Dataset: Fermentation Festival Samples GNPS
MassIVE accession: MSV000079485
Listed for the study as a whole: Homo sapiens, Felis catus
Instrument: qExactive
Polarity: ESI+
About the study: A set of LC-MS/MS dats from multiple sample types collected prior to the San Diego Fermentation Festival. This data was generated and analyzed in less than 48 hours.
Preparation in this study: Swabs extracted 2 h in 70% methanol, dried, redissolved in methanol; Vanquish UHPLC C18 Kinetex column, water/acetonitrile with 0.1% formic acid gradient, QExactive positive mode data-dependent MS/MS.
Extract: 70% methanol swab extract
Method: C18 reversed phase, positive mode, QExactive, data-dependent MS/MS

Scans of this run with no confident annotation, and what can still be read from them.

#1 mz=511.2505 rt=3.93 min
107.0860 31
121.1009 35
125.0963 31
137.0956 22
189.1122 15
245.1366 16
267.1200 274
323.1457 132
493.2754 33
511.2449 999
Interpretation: Small ions: 125.0963 C8H13O+, 107.0860 C8H11+.

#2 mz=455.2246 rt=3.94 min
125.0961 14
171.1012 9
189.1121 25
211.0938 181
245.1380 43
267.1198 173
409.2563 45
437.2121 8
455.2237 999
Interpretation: Small ions: 125.0961 C8H13O+.

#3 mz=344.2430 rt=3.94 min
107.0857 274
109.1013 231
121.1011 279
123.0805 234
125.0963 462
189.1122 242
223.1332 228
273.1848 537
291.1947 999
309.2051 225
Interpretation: Small ions: 125.0963 C8H13O+, 123.0805 C8H11O+, 109.1013 C8H13+, 107.0857 C8H11+.

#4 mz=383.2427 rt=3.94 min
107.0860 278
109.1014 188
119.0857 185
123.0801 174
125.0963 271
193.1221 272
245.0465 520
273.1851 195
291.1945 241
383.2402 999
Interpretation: Small ions: 125.0963 C8H13O+, 123.0801 C8H11O+, 119.0857 C9H11+, 109.1014 C8H13+, 107.0860 C8H11+.

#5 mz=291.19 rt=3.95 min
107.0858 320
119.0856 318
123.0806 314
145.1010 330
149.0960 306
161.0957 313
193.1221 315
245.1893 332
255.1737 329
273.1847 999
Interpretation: Small ions: 145.1010 C11H13+, 119.0856 C9H11+, 107.0858 C8H11+.

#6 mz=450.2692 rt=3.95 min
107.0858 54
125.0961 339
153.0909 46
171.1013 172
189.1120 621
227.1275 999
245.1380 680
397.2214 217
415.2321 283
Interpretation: Small ions: 171.1013 C9H15O3+, 125.0961 C8H13O+, 107.0858 C8H11+.

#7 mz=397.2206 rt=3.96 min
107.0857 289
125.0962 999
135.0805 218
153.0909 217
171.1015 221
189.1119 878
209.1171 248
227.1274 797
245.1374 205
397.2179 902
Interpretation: Small ions: 171.1015 C9H15O3+, 135.0805 C9H11O+, 125.0962 C8H13O+, 107.0857 C8H11+.

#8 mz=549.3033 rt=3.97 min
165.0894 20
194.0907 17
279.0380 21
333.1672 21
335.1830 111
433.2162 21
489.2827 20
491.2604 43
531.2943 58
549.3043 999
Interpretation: Unassigned.

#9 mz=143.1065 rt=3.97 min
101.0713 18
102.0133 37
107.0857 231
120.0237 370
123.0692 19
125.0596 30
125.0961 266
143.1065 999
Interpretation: Small ions: 125.0961 C8H13O+.

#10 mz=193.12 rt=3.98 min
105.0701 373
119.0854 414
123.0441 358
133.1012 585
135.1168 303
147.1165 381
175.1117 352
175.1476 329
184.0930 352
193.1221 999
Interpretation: Small ions: 119.0854 C9H11+.

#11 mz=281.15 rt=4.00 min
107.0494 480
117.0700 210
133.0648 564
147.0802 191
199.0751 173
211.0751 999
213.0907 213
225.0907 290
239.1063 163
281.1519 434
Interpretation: Small ions: 117.0700 C9H9+, 107.0494 C7H7O+.

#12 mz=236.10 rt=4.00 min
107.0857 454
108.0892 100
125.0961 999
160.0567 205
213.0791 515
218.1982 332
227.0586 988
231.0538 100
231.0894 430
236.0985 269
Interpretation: Unknown.

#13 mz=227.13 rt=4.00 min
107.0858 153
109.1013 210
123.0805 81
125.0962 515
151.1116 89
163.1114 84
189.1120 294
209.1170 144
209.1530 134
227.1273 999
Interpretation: Small ions: 109.1013 C8H13+, 107.0858 C8H11+.

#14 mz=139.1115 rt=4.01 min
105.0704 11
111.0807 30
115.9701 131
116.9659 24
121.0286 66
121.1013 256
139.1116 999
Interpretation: Small ions: 111.0807 C7H11O+.

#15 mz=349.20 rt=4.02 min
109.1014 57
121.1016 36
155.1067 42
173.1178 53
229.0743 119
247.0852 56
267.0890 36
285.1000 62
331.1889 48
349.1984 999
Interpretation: Small ions: 173.1178 C9H17O3+, 155.1067 C9H15O2+, 109.1014 C8H13+.
